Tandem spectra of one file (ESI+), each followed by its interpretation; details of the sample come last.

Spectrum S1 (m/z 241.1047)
123.0805;100 [C8H11O+ (C4H6O4 lost)], 151.0755;71 [C9H11O2+ (C3H6O3 lost)], 187.0966;66 [C9H15O4+ (C3H2O lost)], 169.0859;37 [C9H13O3+ (C3H4O2 lost)], 81.0701;30 [C6H9+ (C6H8O5 lost)], 95.0857;27 [C7H11+ (C5H6O5 lost)], 141.0914;26 [C8H13O2+ (C4H4O3 lost)], 55.0548;20 [C4H7+ (C8H10O5 lost)], 223.1332;19, 105.0701;14 [C8H9+ (C4H8O5 lost)], 79.0544;12 [C6H7+ (C6H10O5 lost)], 241.1023;9, 125.0965;4 [C8H13O+ (C4H4O4 lost)], 123.1169;4 [C9H15+ (C3H2O5 lost)]
Result: Tentative composition C12H17O5+. Retention 2.5 min.

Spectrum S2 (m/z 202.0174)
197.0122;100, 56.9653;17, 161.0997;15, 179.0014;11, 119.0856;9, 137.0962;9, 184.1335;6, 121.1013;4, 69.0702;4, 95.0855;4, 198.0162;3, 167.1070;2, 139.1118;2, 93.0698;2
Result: Likely calcium adduct ion: CaC9H8NO2+. Retention 2.2 min.

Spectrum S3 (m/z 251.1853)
59.0496;100 [C3H7O+ (C9H20O4 lost)], 117.0910;15 [C6H13O2+ (C6H14O3 lost)], 75.0556;11, 57.0340;7 [C3H5O+ (C9H22O4 lost)], 251.1859;2 [C12H27O5+ (precursor)]
Result: Tentatively Tetrapropylene glycol, CC(O)COC(C)COC(C)COC(C)CO (C12H26O5, [M+H]+). Class: Organooxygen compounds. Retention 2.2 min.
Chance of each structure for C12H26O5 [M+H]+: Tetrapropylene glycol, CC(O)COC(C)COC(C)COC(C)CO, p=0.52 | CC(O)COCC(C)OC(C)COCC(C)O, p=0.07 | 1-[2-[2-(2-hydroxypropoxy)propoxy]propoxy]propan-2-ol, CC(O)COCC(C)OCC(C)OCC(C)O, p=0.06 | 3-[3-[3-(3-hydroxypropoxy)propoxy]propoxy]propan-1-ol, OCCCOCCCOCCCOCCCO, p=0.04 | none of these, p=0.31

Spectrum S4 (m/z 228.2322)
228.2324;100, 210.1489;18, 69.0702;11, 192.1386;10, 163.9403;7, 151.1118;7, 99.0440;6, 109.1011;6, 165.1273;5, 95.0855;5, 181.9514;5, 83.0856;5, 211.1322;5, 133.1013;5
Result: Tentative composition C14H30NO+. Retention 2.5 min.

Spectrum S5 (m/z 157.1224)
74.9311;100, 69.0702;87 [C5H9+ (C4H8O2 lost)], 139.1118;44 [C9H15O+ (H2O lost)], 121.1012;42 [C9H13+ (2 H2O lost)], 81.0701;41 [C6H9+ (C3H8O2 lost)], 93.0699;40 [C7H9+ (C2H8O2 lost)], 97.1012;39 [C7H13+ (C2H4O2 lost)], 95.0855;29 [C7H11+ (C2H6O2 lost)], 55.0547;27 [C4H7+ (C5H10O2 lost)], 97.0648;26 [C6H9O+ (C3H8O lost)], 125.0026;15, 83.0493;13 [C5H7O+ (C4H10O lost)], 111.1168;13 [C8H15+ (CH2O2 lost)], 79.0545;12 [C6H7+ (C3H10O2 lost)]
Result: Likely formula C9H16O2 ([M+H]+, ion C9H17O2+). Class: Lactones. Retention 2.4 min.
Chance of each structure for C9H16O2 [M+H]+: Delta-nonalactone, CCCCC1CCCC(=O)O1, p=0.28 | -Nonanolactone, CCCCCC1CCC(=O)O1, p=0.14 | 3-Methyl-4-octanolide, CCCCC1OC(=O)CC1C, p=0.05 | 4-Hydroxynonenal, CCCCCC(O)C=CC=O, p=0.03 | none of these, p=0.50

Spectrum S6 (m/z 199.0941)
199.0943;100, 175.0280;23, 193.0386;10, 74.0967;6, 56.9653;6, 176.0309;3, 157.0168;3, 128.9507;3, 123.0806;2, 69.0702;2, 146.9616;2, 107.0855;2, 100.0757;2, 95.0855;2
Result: Fragments with one fitting formula: 69.0702 C5H9+. No formula scored well. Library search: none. Retention 2.3 min.

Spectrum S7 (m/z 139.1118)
56.9653;100, 139.1120;65 [C9H15O+ (precursor)], 69.0702;39 [C5H9+ (C4H6O lost)], 95.0856;35 [C7H11+ (C2H4O lost)], 121.1012;34 [C9H13+ (H2O lost)], 93.0700;31 [C7H9+ (C2H6O lost)], 81.0700;28 [C6H9+ (C3H6O lost)], 97.0649;14 [C6H9O+ (C3H6 lost)], 79.0544;12 [C6H7+ (C3H8O lost)], 55.0547;12 [C4H7+ (C5H8O lost)], 67.0545;10 [C5H7+ (C4H8O lost)], 83.0493;8 [C5H7O+ (C4H8 lost)], 116.9654;8, 97.9915;7
Result: Composition C9H15O+; not identified further. Retention 2.4 min.
Chance of each structure: Trans,cis-2,6-Nonadienal, CCC=CCCC=CC=O as [M+H]+, p=0.10 | 4-Hydroxynonenal, CCCCCC(O)C=CC=O as [M+H-H2O]+, p=0.05 | 2-prop-2-enylcyclohexan-1-one, C=CCC1CCCCC1=O as [M+H]+, p=0.03 | none of these, p=0.82

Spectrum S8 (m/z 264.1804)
99.0805;100 [C6H11O+ (C6H15NO4 lost)], 229.1434;69 [C12H21O4+ (H2O + NH3 lost)], 211.1328;53 [C12H19O3+ (2 H2O + NH3 lost)], 127.0392;51 [C6H7O3+ (C6H19NO2 lost)], 240.9100;38, 151.1119;29 [C10H15O+ (C2H11NO4 lost)], 167.0467;27, 165.1277;15 [C11H17O+ (CH9NO4 lost)], 69.0703;15 [C5H9+ (C7H17NO5 lost)], 193.1223;15 [C12H17O2+ (H9NO3 lost)], 133.1011;13 [C10H13+ (C2H13NO5 lost)], 81.0337;12 [C5H5O+ (C7H21NO4 lost)], 222.8991;12, 121.1010;11 [C9H13+ (C3H13NO5 lost)]
Result: Tentative composition C12H26NO5+. Retention 2.4 min.

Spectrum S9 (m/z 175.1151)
175.1153;100 [C9H19OS+ (precursor)], 69.0702;25 [C5H9+ (C4H10OS lost)], 77.0058;21 [C2H5OS+ (C7H14 lost)], 83.0857;12 [C6H11+ (C3H8OS lost)], 151.9379;9, 57.0704;7 [C4H9+ (C5H10OS lost)], 74.9312;4, 91.0213;4 [C3H7OS+ (C6H12 lost)], 133.9270;3, 55.0548;3 [C4H7+ (C5H12OS lost)], 119.0538;3, 81.0702;2 [C6H9+ (C3H10OS lost)], 92.9001;2, 141.0492;2
Result: Tentative composition C9H19OS+. Retention 2.4 min.
Chance of each structure for C9H18OS [M+H]+: CCCCCCCCC=S=O (in silico), p=0.13 | none of these, p=0.87

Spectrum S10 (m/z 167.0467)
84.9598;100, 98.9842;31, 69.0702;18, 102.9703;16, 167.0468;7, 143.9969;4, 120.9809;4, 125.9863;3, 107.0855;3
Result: Composition C10H8NaO+; not identified further. Another ion of the same compound would help confirm this. Some main peaks are unassigned, so the spectrum may be mixed. Retention 2.4 min.

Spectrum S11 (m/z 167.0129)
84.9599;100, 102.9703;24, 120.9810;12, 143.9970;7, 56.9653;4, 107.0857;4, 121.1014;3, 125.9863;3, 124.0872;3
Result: Likely inorganic or metal-containing ion. Retention 2.3 min.

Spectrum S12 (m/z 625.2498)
437.1450;100 [C21H25O10+ (C9H16O4 lost)], 267.0509;76 [C12H11O7+], 249.0408;25 [C12H9O6+], 455.1441;19, 211.0941;19, 307.3194;4, 522.2323;4, 191.1589;4, 549.9093;4, 205.0047;4, 214.1328;4
Result: Likely formula C30H40O14 ([M+H]+, ion C30H41O14+). This scan alone may not settle the call. Retention 2.4 min.
Chance of each structure for C30H40O14 [M+H]+: COc1cc(C(=O)OCC2OC(OC3CC4(C)COC(C)(C3)C4(O)C=CC(C)=CC(=O)O)C(O)C(O)C2O)cc(OC)c1O, p=0.18 | none of these, p=0.82

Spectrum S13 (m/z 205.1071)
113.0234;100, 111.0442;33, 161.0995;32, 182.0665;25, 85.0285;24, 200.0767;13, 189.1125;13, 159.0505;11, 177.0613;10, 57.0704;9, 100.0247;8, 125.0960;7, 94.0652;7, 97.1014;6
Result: Likely formula C9H16O5 ([M+H]+, ion C9H17O5+). Some main peaks are unassigned, so the spectrum may be mixed. Retention 2.3 min.

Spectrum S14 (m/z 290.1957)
115.0390;100 [C5H7O3+ (C9H21NO2 lost)], 130.0859;47 [C6H12NO2+ (C8H16O3 lost)], 244.1176;44, 151.1117;37 [C10H15O+ (C4H13NO4 lost)], 237.1491;29 [C14H21O3+ (2 H2O + NH3 lost)], 184.0965;26, 230.1022;25, 127.0392;14 [C6H7O3+ (C8H21NO2 lost)], 191.1432;13 [C13H19O+ (CH9NO4 lost)], 227.1649;13 [C13H23O3+ (CH5NO2 lost)], 123.1169;13 [C9H15+ (C5H13NO5 lost)], 80.9481;12, 99.0806;11 [C6H11O+ (C8H17NO4 lost)], 81.0336;11 [C5H5O+]
Result: Tentative composition C14H28NO5+. Retention 2.1 min.

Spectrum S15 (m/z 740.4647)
89.0598;100 [C4H9O2+ (*CCOCCO)], 133.0860;59 [C6H13O3+ (*CCOCCOCCO)], 87.0443;18 [C4H7O2+], 177.1121;15 [C8H17O4+ (*CCOCCOCCOCCO)], 131.0707;4, 447.3480;2, 175.0977;2, 471.2721;2, 368.4324;2
Result: Likely HO-PEG16-OH, OCCOCCOCCOCCOCCOCCOCCOCCOCCOCCOCCOCCOCCOCCOCCOCCO (C32H66O17, [M+NH4]+). Class: Organooxygen compounds. Retention 2.3 min.
Chance of each structure for C32H66O17 [M+NH4]+: HO-PEG16-OH, OCCOCCOCCOCCOCCOCCOCCOCCOCCOCCOCCOCCOCCOCCOCCOCCO, p=0.83 | none of these, p=0.17

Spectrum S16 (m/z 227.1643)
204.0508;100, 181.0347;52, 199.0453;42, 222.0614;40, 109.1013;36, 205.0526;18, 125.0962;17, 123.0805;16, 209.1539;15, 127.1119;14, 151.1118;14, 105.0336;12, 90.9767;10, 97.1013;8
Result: Likely formula C13H22O3 ([M+H]+, ion C13H23O3+). Some main peaks are unassigned, so the spectrum may be mixed. Retention 2.2 min.

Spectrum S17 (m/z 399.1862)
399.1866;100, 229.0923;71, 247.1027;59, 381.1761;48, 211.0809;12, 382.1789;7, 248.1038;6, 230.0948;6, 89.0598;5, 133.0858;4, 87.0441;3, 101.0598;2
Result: Mass differences fit H2O to 381.1761. Fragments with one fitting formula: 89.0598 C4H9O2+. No formula scored well. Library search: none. Retention 2.4 min.

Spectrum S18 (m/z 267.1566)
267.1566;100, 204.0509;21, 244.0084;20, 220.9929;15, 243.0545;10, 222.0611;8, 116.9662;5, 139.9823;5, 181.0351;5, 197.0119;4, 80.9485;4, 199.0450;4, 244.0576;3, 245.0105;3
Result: Tentative composition C13H24NaO4+. This scan alone may not settle the call. Retention 2.2 min.

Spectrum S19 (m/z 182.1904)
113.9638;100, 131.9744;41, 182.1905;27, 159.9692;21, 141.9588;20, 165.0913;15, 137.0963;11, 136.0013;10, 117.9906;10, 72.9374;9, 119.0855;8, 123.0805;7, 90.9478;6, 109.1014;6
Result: Tentative composition C12H24N+. Some main peaks are unassigned, so the spectrum may be mixed. Retention 2.2 min.

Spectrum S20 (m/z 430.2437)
216.1234;100 [C10H18NO4+], 123.1169;29 [C9H15+], 430.2440;28 [C21H36NO8+ (precursor)], 159.0654;25 [C7H11O4+ (*CCOC(=O)CCC(=O)OC)], 115.0390;12 [C5H7O3+ (*C(=O)CCC(=O)OC)], 81.0701;8 [C6H9+], 102.0914;8 [C5H12NO+], 84.0809;6 [C5H10N+ tetrahydropyridinium (piperidine type)], 217.1267;5, 99.0441;5 [C5H7O2+], 176.0918;5 [C7H14NO4+], 242.1389;4
Result: Likely COC(=O)CCC(=O)OCCN1C(C)(C)CC(OC(=O)CCC(=O)OC)CC1(C)C (C21H35NO8, [M+H]+). Class: Carboxylic acids and derivatives. Retention 2.2 min.
Chance of each structure for C21H35NO8 [M+H]+: COC(=O)CCC(=O)OCCN1C(C)(C)CC(OC(=O)CCC(=O)OC)CC1(C)C, p=0.78 | none of these, p=0.22

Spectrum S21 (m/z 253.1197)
167.0469;100 [C5H12O4P+ (C5H10O lost)], 98.9842;39 [H4O4P+ (C10H18O lost)], 69.0702;19 [C5H9+ (C5H13O5P lost)], 253.1198;7 [C10H22O5P+ (precursor)], 168.0504;2
Result: Tentative composition C10H22O5P+. Class: Organic phosphoric acids and derivatives. Retention 2.4 min.
Chance of each structure for C10H21O5P [M+H]+: CC(C)(CO)COP1(=O)OCC(C)(C)CO1 (in silico), p=0.14 | CCC(OP1(=O)OCC(C)(C)CO1)C(C)O, p=0.07 | none of these, p=0.79

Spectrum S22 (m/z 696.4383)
89.0598;100 [C4H9O2+ (*CCOCCO)], 133.0860;68 [C6H13O3+ (*CCOCCOCCO)], 87.0441;19 [C4H7O2+], 177.1124;17 [C8H17O4+ (*CCOCCOCCOCCO)], 131.0707;6 [C6H11O3+], 175.0966;3, 221.1382;3
Result: Likely HO-PEG15-OH, OCCOCCOCCOCCOCCOCCOCCOCCOCCOCCOCCOCCOCCOCCOCCO (C30H62O16, [M+NH4]+). Class: Organooxygen compounds. Retention 2.3 min.
Chance of each structure for C30H62O16 [M+NH4]+: HO-PEG15-OH, OCCOCCOCCOCCOCCOCCOCCOCCOCCOCCOCCOCCOCCOCCOCCO, p=0.89 | none of these, p=0.11

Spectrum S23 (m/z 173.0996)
173.0997;100 [C9H17OS+ (precursor)], 149.9406;54, 95.0856;54 [C7H11+ (C2H6OS lost)], 150.0144;44, 137.0963;42 [C9H13O+ (H4S lost)], 119.0857;27 [C9H11+ (H6OS lost)], 122.0194;26, 109.1013;24 [C8H13+ (CH4OS lost)], 155.1068;22, 123.1169;20 [C9H15+ (H2OS lost)], 90.9034;20, 81.0701;20 [C6H9+ (C3H8OS lost)], 77.0059;16 [C2H5OS+ (C7H12 lost)], 131.9300;16
Result: Likely formula C9H16OS ([M+H]+, ion C9H17OS+). This scan alone may not settle the call. Retention 2.3 min.

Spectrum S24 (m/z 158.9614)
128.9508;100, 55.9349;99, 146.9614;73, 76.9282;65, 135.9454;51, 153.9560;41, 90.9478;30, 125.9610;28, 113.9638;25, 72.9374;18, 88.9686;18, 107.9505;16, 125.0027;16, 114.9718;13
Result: Likely inorganic or metal-containing ion. Retention 2.4 min.

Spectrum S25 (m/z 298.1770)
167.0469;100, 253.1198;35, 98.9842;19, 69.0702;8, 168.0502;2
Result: Mass differences fit C2H7N to 253.1198. Fragments with one fitting formula: 69.0702 C5H9+. No formula scored well. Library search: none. Retention 2.4 min.

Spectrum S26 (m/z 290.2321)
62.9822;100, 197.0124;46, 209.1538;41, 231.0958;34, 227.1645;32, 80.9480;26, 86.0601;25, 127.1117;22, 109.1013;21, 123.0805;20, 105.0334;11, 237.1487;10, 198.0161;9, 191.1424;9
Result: Composition C15H32NO4+; not identified further. This scan alone may not settle the call. Some main peaks are unassigned, so the spectrum may be mixed. Retention 2.2 min.

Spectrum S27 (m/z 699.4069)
202.1075;100 [C9H16NO4+], 216.1234;65 [C10H18NO4+], 123.1169;34 [C9H15+], 84.0810;26 [C5H10N+], 145.0495;18 [C6H9O4+], 699.4086;17 [C36H55N6O8+ (precursor)], 159.0653;15 [C7H11O4+], 284.1860;15, 298.2010;12 [C16H28NO4+], 81.0700;11 [C6H9+], 102.0915;9 [C5H12NO+], 166.1591;7 [C11H20N+], 228.1231;6 [C11H18NO4+], 485.2854;5
Result: Tentative composition C36H55N6O8+. Another ion of the same compound would help confirm this. Retention 2.2 min.

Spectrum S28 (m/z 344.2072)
135.0804;100 [C9H11O+], 165.0758;60 [C6H13O5+ (C11H17NO lost)], 129.0545;44 [C6H9O3+], 69.0339;32 [C4H5O+], 111.0442;30 [C6H7O2+], 147.0654;26 [C6H11O4+ (C11H19NO2 lost)], 89.0598;15 [C4H9O2+], 80.9482;11, 107.0859;11 [C8H11+], 83.0496;11 [C5H7O+], 102.0915;11, 133.0858;9 [C6H13O3+], 119.0862;8 [C9H11+], 136.0840;8
Result: Tentative composition C17H30NO6+. Retention 2.3 min.

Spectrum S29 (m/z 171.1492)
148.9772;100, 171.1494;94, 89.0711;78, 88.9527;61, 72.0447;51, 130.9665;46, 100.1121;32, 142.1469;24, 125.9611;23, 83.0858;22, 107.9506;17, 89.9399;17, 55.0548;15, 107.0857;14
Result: Likely formula C9H18N2O ([M+H]+, ion C9H19N2O+). Retention 2.4 min.

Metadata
Source given for the study: environmental samples
Instrument: Q Exactive
Preparation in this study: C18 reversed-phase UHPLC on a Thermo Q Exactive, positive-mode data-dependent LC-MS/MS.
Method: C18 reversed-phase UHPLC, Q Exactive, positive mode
Study: EMP 500 Metabolomics
